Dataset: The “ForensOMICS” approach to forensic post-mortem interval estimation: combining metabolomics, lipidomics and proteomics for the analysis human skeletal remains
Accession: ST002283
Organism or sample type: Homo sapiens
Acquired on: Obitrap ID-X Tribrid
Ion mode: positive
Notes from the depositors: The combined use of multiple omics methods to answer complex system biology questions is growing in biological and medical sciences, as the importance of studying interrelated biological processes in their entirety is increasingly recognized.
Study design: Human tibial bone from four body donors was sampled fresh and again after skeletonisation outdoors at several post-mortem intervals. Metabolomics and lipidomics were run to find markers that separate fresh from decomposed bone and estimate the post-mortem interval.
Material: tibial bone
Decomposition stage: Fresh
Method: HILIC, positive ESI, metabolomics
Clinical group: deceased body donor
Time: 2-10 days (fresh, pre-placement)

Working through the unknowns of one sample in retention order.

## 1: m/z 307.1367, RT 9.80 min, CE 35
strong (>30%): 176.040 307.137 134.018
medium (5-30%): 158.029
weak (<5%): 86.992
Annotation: Composition C12H20N4NaO4+; not identified further. This scan alone may not settle the call. Some main peaks are unassigned, so the spectrum may be mixed. The spectrum may be mixed.

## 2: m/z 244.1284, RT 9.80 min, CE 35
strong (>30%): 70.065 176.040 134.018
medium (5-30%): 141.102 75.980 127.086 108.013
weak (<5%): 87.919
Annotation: C10H18N3O4+; most likely C10H17N3O4 as [M+H]+. No structure assigned. This scan alone may not settle the call. Confidence 0.80. The spectrum may be mixed.

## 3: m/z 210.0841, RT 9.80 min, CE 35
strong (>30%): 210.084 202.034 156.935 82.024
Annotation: Composition C7H13N3NaO3+; not identified further. This ion alone may not settle the call. Some main peaks are unassigned, so the spectrum may be mixed.

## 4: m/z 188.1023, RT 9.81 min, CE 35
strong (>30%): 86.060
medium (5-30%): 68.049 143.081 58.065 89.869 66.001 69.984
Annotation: [M+H]+ of C7H13N3O3; a weak lead is N-(2-amino-2-oxoethyl)-4-hydroxypyrrolidine-2-carboxamide, NC(=O)CNC(=O)C1CC(O)CN1 or something close to it. Confidence 0.66.
Possible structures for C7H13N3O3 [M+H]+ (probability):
66% N-(2-amino-2-oxoethyl)-4-hydroxypyrrolidine-2-carboxamide, NC(=O)CNC(=O)C1CC(O)CN1
34% not listed

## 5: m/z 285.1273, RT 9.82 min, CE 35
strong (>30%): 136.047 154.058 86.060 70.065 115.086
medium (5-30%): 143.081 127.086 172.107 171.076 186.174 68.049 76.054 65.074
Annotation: Likely Creatine, CN(CC(=O)O)C(=N)N (C4H9N3O2, [2M+Na]+). This ion alone may not settle the call. Confidence 0.78.

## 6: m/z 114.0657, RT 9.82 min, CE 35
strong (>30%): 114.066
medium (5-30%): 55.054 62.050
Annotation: Composition C4H8N3O+; not identified further. This scan alone may not settle the call.

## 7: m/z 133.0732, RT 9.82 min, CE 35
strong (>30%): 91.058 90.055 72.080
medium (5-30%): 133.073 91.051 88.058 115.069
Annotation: No confident match or formula. The spectrum may be mixed.

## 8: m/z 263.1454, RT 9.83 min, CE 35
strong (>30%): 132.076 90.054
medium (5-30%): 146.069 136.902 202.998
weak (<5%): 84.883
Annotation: Likely Creatine, CN(CC(=O)O)C(=N)N (C4H9N3O2, [2M+H]+). This ion alone may not settle the call. Confidence 0.75.

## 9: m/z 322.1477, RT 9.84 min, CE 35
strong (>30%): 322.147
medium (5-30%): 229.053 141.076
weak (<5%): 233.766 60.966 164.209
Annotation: Best ion formula, uncertain: C12H21N5NaO4+. This scan alone may not settle the call.

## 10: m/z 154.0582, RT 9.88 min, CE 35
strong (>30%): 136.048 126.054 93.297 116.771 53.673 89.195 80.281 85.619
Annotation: Composition C4H9N3NaO2+; not identified further. This scan alone may not settle the call. Some main peaks are unassigned, so the spectrum may be mixed.

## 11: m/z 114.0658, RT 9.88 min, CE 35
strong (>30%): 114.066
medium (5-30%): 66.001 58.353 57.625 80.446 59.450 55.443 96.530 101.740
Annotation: Best ion formula, uncertain: C4H8N3O+. This scan alone may not settle the call.

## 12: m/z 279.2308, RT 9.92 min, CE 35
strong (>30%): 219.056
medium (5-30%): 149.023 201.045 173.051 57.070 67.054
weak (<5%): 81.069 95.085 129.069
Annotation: Best ion formula, uncertain: C18H31O2+. This ion alone may not settle the call. Some main peaks are unassigned, so the spectrum may be mixed. The spectrum may be mixed.

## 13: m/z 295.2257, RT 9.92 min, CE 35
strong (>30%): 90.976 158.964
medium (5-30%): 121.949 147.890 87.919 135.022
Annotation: Best ion formula, uncertain: C18H31O3+. This scan alone may not settle the call. Some main peaks are unassigned, so the spectrum may be mixed.

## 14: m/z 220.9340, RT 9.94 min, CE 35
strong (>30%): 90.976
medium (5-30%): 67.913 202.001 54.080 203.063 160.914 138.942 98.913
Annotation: Reads as inorganic or metal-containing ion. Confidence 0.65.

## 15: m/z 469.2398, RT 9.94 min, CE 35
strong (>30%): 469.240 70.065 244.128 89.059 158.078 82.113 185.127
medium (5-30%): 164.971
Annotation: Best ion formula, uncertain: C20H33N6O7+. This scan alone may not settle the call. Confidence 0.80.

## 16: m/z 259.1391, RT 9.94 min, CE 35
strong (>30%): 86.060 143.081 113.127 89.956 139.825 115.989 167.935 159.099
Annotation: C10H19N4O4+; most likely C10H18N4O4 as [M+H]+. No structure assigned. This scan alone may not settle the call. Confidence 0.93.
Possible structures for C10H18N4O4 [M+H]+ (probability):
13% CC(NC(=O)C1CC(O)CN1C(=O)CN)C(N)=O (in silico)
3% CC(NC(=O)CNC(=O)C1CC(O)CN1)C(N)=O (in silico)
84% not listed

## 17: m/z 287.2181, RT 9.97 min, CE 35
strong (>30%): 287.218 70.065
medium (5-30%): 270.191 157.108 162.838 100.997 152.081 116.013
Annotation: C12H27N6O2+; most likely C12H26N6O2 as [M+H]+. No structure assigned. Likely class: Carboxylic acids and derivatives. This scan alone may not settle the call. Confidence 0.92.
Possible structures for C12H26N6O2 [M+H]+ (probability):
17% CC(C)CNC(=O)CNC(=O)C(N)CCCN=C(N)N (in silico)
83% not listed

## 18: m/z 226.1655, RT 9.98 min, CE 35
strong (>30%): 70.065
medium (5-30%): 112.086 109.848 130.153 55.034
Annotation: Fragments: 112.086 C5H10N3+, 70.065 C4H8N+. C10H20N5O+; most likely C10H19N5O as [M+H]+. No structure assigned. Confidence 0.72.

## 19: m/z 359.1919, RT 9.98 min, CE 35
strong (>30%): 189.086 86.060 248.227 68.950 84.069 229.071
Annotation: C15H27N4O6+; most likely C15H26N4O6 as [M+H]+. No structure assigned. This scan alone may not settle the call. Confidence 0.91.
Possible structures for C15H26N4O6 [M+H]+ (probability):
9% CC(C)CC(NC(=O)CN)C(=O)N1CC(O)CC1C(=O)NCC(=O)O (in silico)
4% CCC(C)C(NC(=O)CN)C(=O)N1CC(O)CC1C(=O)NCC(=O)O (in silico)
87% not listed
